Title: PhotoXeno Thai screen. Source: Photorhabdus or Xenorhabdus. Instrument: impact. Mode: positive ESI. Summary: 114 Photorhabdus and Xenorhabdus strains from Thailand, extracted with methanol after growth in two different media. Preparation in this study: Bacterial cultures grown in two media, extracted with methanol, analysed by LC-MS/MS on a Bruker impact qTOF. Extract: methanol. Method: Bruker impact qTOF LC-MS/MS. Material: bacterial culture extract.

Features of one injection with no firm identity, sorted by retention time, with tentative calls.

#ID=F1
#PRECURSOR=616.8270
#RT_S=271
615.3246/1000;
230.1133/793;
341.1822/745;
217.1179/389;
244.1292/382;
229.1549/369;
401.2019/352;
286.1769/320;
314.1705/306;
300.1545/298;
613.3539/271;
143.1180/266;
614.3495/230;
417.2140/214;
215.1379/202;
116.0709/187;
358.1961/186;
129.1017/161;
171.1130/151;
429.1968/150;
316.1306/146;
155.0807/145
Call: Low-mass fragments fit 116.0709 C5H10NO2+.

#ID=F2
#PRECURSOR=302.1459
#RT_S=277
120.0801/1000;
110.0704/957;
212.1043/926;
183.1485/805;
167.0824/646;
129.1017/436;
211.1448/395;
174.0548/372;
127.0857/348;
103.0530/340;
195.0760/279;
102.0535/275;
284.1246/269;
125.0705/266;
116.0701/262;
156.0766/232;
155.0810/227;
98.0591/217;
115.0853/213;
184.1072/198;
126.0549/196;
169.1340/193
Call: Low-mass fragments fit 116.0701 C5H10NO2+, 115.0853 C5H11N2O+, 102.0535 C4H8NO2+.

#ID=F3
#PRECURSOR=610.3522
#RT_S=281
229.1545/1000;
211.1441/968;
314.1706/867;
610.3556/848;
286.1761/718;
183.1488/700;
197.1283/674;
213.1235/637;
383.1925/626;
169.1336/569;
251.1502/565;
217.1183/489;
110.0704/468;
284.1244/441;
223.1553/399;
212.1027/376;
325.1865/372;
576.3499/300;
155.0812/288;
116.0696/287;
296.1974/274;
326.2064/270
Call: Low-mass fragments fit 116.0696 C5H10NO2+.
